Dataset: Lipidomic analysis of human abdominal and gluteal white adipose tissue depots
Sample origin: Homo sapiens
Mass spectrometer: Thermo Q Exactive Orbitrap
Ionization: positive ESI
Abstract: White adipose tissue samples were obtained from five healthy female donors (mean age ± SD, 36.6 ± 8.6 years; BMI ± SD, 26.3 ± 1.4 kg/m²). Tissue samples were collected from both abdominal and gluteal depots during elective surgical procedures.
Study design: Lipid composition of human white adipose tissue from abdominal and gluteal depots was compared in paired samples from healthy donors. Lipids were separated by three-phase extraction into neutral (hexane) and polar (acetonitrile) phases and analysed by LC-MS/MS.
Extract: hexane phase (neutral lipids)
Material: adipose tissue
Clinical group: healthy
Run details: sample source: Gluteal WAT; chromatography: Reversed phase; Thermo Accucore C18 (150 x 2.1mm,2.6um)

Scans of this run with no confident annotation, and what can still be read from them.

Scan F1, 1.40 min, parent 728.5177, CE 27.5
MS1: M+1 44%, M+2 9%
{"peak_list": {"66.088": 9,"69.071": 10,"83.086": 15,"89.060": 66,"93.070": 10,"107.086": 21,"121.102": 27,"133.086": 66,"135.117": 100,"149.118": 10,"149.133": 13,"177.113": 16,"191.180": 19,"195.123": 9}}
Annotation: Ion formula probably C36H74NO13+. This spectrum alone may not be enough to confirm it. (p = 0.81).
Ranked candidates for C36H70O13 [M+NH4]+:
CCCCCCCCCC(=O)OCCOCCOCCOCCOCCOCCOCCOCCOCCOCCOC(=O)CCCCC, p=12%
CCCCC(CC)C(=O)OCCOCCOCCOCCOCCOCCOCCOCCOCCOCCOC(=O)C(CC)CCCC, p=8%
CCCCCCCC(=O)OCCOCCOCCOCCOCCOCCOCCOCCOCCOCCOC(=O)C(CC)CCCC, p=4%
other, p=76%
Peak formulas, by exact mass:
195.123 = C8H19O5+
191.180 = C14H23+
177.113 = C8H17O4+
133.086 = C6H13O3+
107.086 = C8H11+
93.070 = C7H9+
89.060 = C4H9O2+
83.086 = C6H11+
69.071 = C5H9+

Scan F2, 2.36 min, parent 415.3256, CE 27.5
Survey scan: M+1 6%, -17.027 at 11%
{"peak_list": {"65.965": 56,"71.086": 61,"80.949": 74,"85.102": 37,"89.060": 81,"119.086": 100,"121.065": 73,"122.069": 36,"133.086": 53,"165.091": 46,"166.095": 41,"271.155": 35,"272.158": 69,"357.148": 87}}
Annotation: Likely formula C23H40O5 ([M+NH4]+, ion C23H44NO5+). What was isolated is the M+1 isotope of that ion. (p = 0.93)

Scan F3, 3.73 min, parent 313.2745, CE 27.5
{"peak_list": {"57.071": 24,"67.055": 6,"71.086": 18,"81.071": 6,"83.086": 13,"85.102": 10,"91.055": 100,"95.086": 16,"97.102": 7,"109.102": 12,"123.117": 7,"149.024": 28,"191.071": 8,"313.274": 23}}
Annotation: A weak lead: MG 16:0, C19H38O4, [M+H-H2O]+. (p = 0.55) The spectrum may be mixed.
Peak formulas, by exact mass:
313.274 = precursor
109.102 = C8H13+
97.102 = C7H13+
95.086 = C7H11+
91.055 = C7H7+
85.102 = C6H13+
83.086 = C6H11+
81.071 = C6H9+
71.086 = C5H11+
67.055 = C5H7+
57.071 = C4H9+
